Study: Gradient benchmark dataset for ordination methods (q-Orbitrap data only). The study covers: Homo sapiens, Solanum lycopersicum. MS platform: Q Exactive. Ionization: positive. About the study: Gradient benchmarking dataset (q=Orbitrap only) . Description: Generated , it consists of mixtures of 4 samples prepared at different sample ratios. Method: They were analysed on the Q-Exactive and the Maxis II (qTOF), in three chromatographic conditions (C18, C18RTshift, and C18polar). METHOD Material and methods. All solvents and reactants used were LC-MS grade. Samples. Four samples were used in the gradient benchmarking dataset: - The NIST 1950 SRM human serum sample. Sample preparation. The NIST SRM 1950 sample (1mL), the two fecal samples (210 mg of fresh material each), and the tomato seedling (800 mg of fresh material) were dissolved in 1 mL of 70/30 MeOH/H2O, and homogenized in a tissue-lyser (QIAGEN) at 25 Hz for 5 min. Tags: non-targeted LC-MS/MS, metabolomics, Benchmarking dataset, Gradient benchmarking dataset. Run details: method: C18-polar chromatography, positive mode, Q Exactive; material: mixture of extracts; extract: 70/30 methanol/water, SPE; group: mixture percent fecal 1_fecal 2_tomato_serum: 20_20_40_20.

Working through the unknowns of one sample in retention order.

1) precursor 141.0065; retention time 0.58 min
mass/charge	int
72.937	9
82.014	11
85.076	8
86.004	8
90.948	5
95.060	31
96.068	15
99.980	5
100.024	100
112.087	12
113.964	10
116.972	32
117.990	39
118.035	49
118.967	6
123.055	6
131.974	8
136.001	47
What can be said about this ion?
Likely magnesium adduct ion: MgC4H6N2Cl+.

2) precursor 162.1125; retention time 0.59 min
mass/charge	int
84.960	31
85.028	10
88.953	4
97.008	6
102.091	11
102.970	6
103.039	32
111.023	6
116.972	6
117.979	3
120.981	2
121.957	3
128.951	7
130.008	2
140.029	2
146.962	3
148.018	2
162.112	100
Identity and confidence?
Ion formula C7H16NO3+; adduct and structure open.

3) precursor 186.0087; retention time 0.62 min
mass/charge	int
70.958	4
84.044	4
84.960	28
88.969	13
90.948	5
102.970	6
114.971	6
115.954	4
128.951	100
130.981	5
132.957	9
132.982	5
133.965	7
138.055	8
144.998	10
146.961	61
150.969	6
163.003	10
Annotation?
Reads as inorganic or metal-containing ion.

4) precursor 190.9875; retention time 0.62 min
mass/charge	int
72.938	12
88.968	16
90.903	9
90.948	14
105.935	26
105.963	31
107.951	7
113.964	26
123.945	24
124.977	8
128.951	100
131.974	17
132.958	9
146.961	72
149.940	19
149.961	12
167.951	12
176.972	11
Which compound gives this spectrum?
Reads as inorganic or metal-containing ion.

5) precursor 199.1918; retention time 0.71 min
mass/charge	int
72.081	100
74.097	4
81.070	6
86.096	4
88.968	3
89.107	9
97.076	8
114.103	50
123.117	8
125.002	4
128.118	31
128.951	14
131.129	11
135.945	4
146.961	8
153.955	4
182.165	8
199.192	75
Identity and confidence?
Tentatively 1-(4-aminobutyl)-2-(3-methylbut-2-enyl)guanidine, CC(C)=CCNC(=N)NCCCCN (C10H22N4, [M+H]+). Likely class: Organonitrogen compounds.
Structure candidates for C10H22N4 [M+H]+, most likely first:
  1-(4-aminobutyl)-2-(3-methylbut-2-enyl)guanidine, CC(C)=CCNC(=N)NCCCCN (0.51)
  C=CC(C)(C)NC(=N)NCCCCN (in silico) (0.04)
  none of these (0.45)
Annotated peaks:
  199.192 = C10H23N4+ (precursor)
  182.165 = C10H20N3+ loss of NH3
  131.129 = C5H15N4+ loss of C5H8
  128.118 = C6H14N3+ loss of C4H9N
  114.103 = C5H12N3+ loss of C5H11N
  97.076 = C5H9N2+ loss of C5H14N2
  89.107 = C4H13N2+ loss of C6H10N2
  81.070 = C6H9+ loss of C4H14N4
  72.081 = C4H10N+ loss of C6H13N3

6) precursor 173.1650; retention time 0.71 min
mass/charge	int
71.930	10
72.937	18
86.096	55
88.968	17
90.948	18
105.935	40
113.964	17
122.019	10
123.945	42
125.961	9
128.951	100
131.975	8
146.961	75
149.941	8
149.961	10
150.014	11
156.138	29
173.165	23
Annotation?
Ion formula probably C9H21N2O+. This ion alone may not settle the call. Much of the strong signal is not assigned to this ion.

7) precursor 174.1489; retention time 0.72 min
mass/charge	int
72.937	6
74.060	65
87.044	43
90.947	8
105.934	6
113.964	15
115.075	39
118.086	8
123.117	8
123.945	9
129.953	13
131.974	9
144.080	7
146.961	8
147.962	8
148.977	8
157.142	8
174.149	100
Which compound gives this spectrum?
Tentatively CC1(C)CC(O)CC(C)(C)N1O (C9H19NO2, [M+H]+).
Structure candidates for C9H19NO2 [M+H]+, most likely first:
  CC1(C)CC(O)CC(C)(C)N1O (0.68)
  none of these (0.32)
Annotated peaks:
  174.149 = C9H20NO2+ (precursor)
  118.086 = C5H12NO2+ loss of C4H8
  115.075 = C6H11O2+ loss of C3H9N
  87.044 = C4H7O2+ loss of C5H13N
  74.060 = C3H8NO+ loss of C6H12O

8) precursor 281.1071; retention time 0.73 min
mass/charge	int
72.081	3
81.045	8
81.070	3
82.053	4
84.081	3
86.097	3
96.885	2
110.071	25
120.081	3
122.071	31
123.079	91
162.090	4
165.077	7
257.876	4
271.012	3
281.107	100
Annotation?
Tentatively Cc1ncc(Cn2c(C)c(CCO)sc2=O)c(N)n1 (C12H16N4O2S, [M+H]+).
Structure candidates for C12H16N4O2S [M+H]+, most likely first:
  Cc1ncc(Cn2c(C)c(CCO)sc2=O)c(N)n1 (0.64)
  none of these (0.36)
Annotated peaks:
  281.107 = C12H17N4O2S+ (precursor)
  165.077 = C7H9N4O+ loss of C5H8OS
  123.079 = C6H9N3+•
  122.071 = C6H8N3+ loss of C6H9NO2S
  110.071 = C5H8N3+ loss of C7H9NO2S
  81.045 = C4H5N2+

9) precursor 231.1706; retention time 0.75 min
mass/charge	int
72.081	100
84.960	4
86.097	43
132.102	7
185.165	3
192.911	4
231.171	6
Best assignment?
Likely formula C11H22N2O3 ([M+H]+, ion C11H23N2O3+). Likely class: Carboxylic acids and derivatives.
Structure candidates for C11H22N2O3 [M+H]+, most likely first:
  Valylleucine, CC(C)CC(NC(=O)C(N)C(C)C)C(=O)O (0.18)
  ValylIsoleucine, CCC(C)C(NC(=O)C(N)C(C)C)C(=O)O (0.08)
  none of these (0.74)
Annotated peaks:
  231.171 = C11H23N2O3+ (precursor)
  132.102 = C6H14NO2+ loss of C5H9NO
  86.097 = C5H12N+ loss of C6H11NO3
  72.081 = C4H10N+ loss of C7H13NO3

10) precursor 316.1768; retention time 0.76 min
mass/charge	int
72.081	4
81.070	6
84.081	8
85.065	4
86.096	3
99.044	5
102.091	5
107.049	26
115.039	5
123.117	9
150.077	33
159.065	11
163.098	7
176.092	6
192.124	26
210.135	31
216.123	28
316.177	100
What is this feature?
Low-mass fragments fit 163.098 C8H11N4+, 159.065 C7H11O4+, 150.077 C6H8N5+, 123.117 C9H15+, 115.039 C5H7O3+, 107.049 C7H7O+, 102.091 C5H12NO+, 99.044 C5H7O2+, 86.096 C5H12N+, 85.065 C5H9O+, 84.081 C5H10N+, 81.070 C6H9+, 72.081 C4H10N+. Commonly read as 84.081 (lysine or pipecolate immonium), though other structures fit.

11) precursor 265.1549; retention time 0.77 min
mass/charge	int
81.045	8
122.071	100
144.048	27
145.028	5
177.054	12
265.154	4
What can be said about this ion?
Ion formula C14H21N2O3+; adduct and structure open. This scan alone may not settle the call.

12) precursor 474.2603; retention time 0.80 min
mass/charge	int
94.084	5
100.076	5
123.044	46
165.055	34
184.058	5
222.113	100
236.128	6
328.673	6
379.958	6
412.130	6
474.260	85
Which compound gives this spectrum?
[M+H]+ of C25H35N3O6, probably Di-dihydrocaffeoyl spermidine, O=C(CCc1ccc(O)c(O)c1)NCCCCNCCCNC(=O)CCc1ccc(O)c(O)c1. Likely class: Phenols.
Structure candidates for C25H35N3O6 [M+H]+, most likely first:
  Di-dihydrocaffeoyl spermidine, O=C(CCc1ccc(O)c(O)c1)NCCCCNCCCNC(=O)CCc1ccc(O)c(O)c1 (0.81)
  NCCCCN(CCCNC(=O)CCc1ccc(O)c(O)c1)C(=O)CCc1ccc(O)c(O)c1 (0.06)
  NCCCNCCCCN(C(=O)CCc1ccc(O)c(O)c1)C(=O)CCc1ccc(O)c(O)c1 (0.03)
  NCCCN(CCCCNC(=O)CCc1ccc(O)c(O)c1)C(=O)CCc1ccc(O)c(O)c1 (0.03)
  none of these (0.07)
Annotated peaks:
  474.260 = C25H36N3O6+ (precursor)
  236.128 = C13H18NO3+ from *CCCCNC(=O)CCc1ccc(O)c(O)c1
  222.113 = C12H16NO3+ from *CCCNC(=O)CCc1ccc(O)c(O)c1
  165.055 = C9H9O3+ from *C(=O)CCc1ccc(O)c(O)c1
  123.044 = C7H7O2+ from *Cc1ccc(O)c(O)c1
  100.076 = C5H10NO+

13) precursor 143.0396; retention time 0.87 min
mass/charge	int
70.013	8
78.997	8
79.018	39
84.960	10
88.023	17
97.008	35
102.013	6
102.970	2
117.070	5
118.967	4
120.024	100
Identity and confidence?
Not annotated.

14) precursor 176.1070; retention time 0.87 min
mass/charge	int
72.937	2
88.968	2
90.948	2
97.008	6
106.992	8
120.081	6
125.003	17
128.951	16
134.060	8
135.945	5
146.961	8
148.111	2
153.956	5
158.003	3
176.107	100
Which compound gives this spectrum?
Neutral losses: CO to 148.111, C3H6 to 134.060. Low-mass fragments fit 120.081 C8H10N+. Commonly read as 120.081 (phenylalanine immonium), though other structures fit.

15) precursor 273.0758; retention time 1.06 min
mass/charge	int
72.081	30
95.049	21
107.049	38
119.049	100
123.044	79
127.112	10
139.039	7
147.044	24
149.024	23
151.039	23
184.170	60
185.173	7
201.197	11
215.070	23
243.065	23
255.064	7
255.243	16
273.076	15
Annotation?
Likely formula C15H12O5 ([M+H]+, ion C15H13O5+).
Structure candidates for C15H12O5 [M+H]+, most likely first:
  BIDD:ER0071, O=C1c2c(O)cc(O)cc2OCC1c1ccc(O)cc1 (0.36)
  none of these (0.64)
Annotated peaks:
  273.076 = C15H13O5+ (precursor)
  243.065 = C14H11O4+ loss of CH2O
  215.070 = C13H11O3+ loss of C2H2O2
  151.039 = C8H7O3+ loss of C7H6O2
  149.024 = C8H5O3+ loss of C7H8O2
  147.044 = C9H7O2+ loss of C6H6O3
  139.039 = C7H7O3+ loss of C8H6O2
  123.044 = C7H7O2+ loss of C8H6O3
  119.049 = C8H7O+ loss of C7H6O4
  107.049 = C7H7O+ loss of C8H6O4
  95.049 = C6H7O+ loss of C9H6O4

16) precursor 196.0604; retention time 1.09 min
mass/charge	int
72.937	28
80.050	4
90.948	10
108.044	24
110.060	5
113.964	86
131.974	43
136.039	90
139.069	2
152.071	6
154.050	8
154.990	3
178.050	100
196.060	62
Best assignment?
Tentatively N-Acetyl Mesalazine, CC(=O)Nc1ccc(O)c(C(=O)O)c1 (C9H9NO4, [M+H]+). Likely class: Benzene and substituted derivatives.
Structure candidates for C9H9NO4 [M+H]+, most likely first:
  N-Acetyl Mesalazine, CC(=O)Nc1ccc(O)c(C(=O)O)c1 (0.53)
  none of these (0.47)
Annotated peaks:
  196.060 = C9H10NO4+ (precursor)
  178.050 = C9H8NO3+ loss of H2O
  154.050 = C7H8NO3+ loss of C2H2O
  152.071 = C8H10NO2+ loss of CO2
  136.039 = C7H6NO2+ loss of C2H4O2
  110.060 = C6H8NO+ loss of C3H2O3
  108.044 = C6H6NO+ loss of C3H4O3

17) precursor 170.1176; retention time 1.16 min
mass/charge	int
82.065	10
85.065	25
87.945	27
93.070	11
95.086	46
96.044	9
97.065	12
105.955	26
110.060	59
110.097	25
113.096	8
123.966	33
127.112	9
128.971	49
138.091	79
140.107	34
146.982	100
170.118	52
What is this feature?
Ion formula C9H16NO2+; adduct and structure open.
Annotated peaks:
  170.118 = C9H16NO2+ (precursor)
  140.107 = C8H14NO+ loss of CH2O
  138.091 = C8H12NO+ loss of CH4O
  127.112 = C8H15O+ loss of HNCO
  113.096 = C7H13O+ loss of C2H3NO
  110.097 = C7H12N+ loss of C2H4O2
  110.060 = C6H8NO+ loss of C3H8O
  97.065 = C6H9O+ loss of C3H7NO
  96.044 = C5H6NO+ loss of C4H10O
  95.086 = C7H11+ loss of C2H5NO2
  93.070 = C7H9+ loss of C2H7NO2
  85.065 = C5H9O+ loss of C4H7NO
  82.065 = C5H8N+ loss of C4H8O2

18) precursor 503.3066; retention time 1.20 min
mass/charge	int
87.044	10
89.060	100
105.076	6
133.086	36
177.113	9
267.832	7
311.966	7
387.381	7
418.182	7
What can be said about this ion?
[M+H]+ of C22H46O12, probably undecaethylene glycol, OCCOCCOCCOCCOCCOCCOCCOCCOCCOCCOCCO. Likely class: Organooxygen compounds.
Structure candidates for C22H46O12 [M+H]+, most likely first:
  undecaethylene glycol, OCCOCCOCCOCCOCCOCCOCCOCCOCCOCCOCCO (0.85)
  none of these (0.15)
Annotated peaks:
  177.113 = C8H17O4+ from *CCOCCOCCOCCO
  133.086 = C6H13O3+ from *CCOCCOCCO
  89.060 = C4H9O2+ from *CCOCCO
  87.044 = C4H7O2+

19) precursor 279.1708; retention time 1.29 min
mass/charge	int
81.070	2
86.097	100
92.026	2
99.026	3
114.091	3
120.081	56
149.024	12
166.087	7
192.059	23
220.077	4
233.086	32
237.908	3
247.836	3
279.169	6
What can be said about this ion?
Likely H-Leu-Phe-OH, CC(C)CC(N)C(=O)NC(Cc1ccccc1)C(=O)O or a close isomer (C15H22N2O3, [M+H]+). Likely class: Carboxylic acids and derivatives.
Structure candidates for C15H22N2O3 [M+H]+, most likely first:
  H-Leu-Phe-OH, CC(C)CC(N)C(=O)NC(Cc1ccccc1)C(=O)O (0.43)
  H-Ile-Phe, CCC(C)C(N)C(=O)NC(Cc1ccccc1)C(=O)O (0.06)
  none of these (0.51)
Annotated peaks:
  279.169 = C15H23N2O3+ (precursor)
  166.087 = C9H12NO2+ loss of C6H11NO
  149.024 = C8H5O3+ loss of C7H18N2
  120.081 = C8H10N+ loss of C7H13NO3
  86.097 = C5H12N+ loss of C10H11NO3

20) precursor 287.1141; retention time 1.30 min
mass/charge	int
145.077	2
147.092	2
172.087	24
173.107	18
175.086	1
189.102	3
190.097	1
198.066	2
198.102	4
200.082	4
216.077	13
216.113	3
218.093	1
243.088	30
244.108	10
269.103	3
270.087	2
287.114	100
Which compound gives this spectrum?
[M+H]+ of C14H14N4O3; a weak lead is 10-(2-hydroxyethyl)-7,8-dimethylbenzo[g]pteridine-2,4-dione, Cc1cc2nc3c(=O)[nH]c(=O)nc-3n(CCO)c2cc1C or something close to it. Likely class: Pteridines and derivatives.
Structure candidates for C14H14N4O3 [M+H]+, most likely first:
  10-(2-hydroxyethyl)-7,8-dimethylbenzo[g]pteridine-2,4-dione, Cc1cc2nc3c(=O)[nH]c(=O)nc-3n(CCO)c2cc1C (0.45)
  none of these (0.55)
Annotated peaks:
  287.114 = C14H15N4O3+ (precursor)
  270.087 = C14H12N3O3+ loss of NH3
  269.103 = C14H13N4O2+ loss of H2O
  244.108 = C13H14N3O2+ loss of HNCO
  243.088 = C12H11N4O2+ loss of C2H4O
  216.113 = C12H14N3O+ loss of C2HNO2
  216.077 = C11H10N3O2+ loss of C3H5NO
  200.082 = C11H10N3O+ loss of C3H5NO2
  198.102 = C12H12N3+ loss of C2H3NO3
  198.066 = C11H8N3O+ loss of C3H7NO2
  190.097 = C10H12N3O+ loss of C4H3NO2
  189.102 = C11H13N2O+ loss of C3H2N2O2
  173.107 = C11H13N2+ loss of C3H2N2O3
  172.087 = C10H10N3+ loss of C4H5NO3
  147.092 = C9H11N2+ loss of C5H4N2O3
  145.077 = C9H9N2+ loss of C5H6N2O3

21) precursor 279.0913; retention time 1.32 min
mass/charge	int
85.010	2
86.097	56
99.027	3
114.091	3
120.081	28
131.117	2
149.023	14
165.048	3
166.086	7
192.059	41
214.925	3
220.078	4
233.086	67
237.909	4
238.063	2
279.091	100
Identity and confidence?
Likely formula C12H14N4O2S ([M+H]+, ion C12H15N4O2S+).
Annotated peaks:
  279.091 = C12H15N4O2S+ (precursor)
  233.086 = C11H13N4S+ loss of CH2O2
  192.059 = C9H10N3S+ loss of C3H5NO2
  166.086 = C9H12NO2+ loss of C3H3N3S
  120.081 = C8H10N+ loss of C4H5N3O2S
  114.091 = C6H12NO+ loss of C6H3N3OS
  99.027 = C5H7S+ loss of C7H8N4O2

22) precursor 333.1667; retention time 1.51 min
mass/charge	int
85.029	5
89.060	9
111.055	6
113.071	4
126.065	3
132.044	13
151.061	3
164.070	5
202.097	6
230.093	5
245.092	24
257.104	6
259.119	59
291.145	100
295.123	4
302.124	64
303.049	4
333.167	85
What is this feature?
Ion formula probably C15H21N6O3+.
Annotated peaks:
  333.167 = C15H21N6O3+ (precursor)
  302.124 = C14H16N5O3+ loss of CH5N
  291.145 = C14H19N4O3+ loss of CH2N2
  259.119 = C13H15N4O2+ loss of C2H6N2O
  257.104 = C13H13N4O2+ loss of C2H8N2O
  245.092 = C13H13N2O3+ loss of C2H8N4
  230.093 = C12H12N3O2+ loss of C3H9N3O
  202.097 = C11H12N3O+ loss of C4H9N3O2
  164.070 = C9H10NO2+ loss of C6H11N5O
  132.044 = C8H6NO+
  111.055 = C5H7N2O+
  85.029 = C4H5O2+

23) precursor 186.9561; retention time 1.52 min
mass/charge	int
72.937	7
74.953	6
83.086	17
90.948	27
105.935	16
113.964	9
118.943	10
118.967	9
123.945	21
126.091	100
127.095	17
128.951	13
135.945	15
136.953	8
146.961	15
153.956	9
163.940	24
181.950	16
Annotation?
Reads as inorganic or metal-containing ion.

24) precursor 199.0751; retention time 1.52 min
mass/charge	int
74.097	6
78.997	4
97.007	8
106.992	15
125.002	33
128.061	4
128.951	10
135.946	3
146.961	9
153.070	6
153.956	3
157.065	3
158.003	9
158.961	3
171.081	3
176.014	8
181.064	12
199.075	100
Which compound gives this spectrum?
Ion formula probably C13H11O2+.

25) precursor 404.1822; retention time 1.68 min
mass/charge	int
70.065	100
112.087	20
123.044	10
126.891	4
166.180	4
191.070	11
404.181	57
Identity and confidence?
Ranked ion formulas (unconfirmed): C20H26N3O6+ (84% of fragment height). The first would be C20H25N3O6 as [M+H]+. If C20H26N3O6+: fragments: 191.070 C11H11O3+, 123.044 C7H7O2+, 112.087 C5H10N3+, 70.065 C4H8N+.
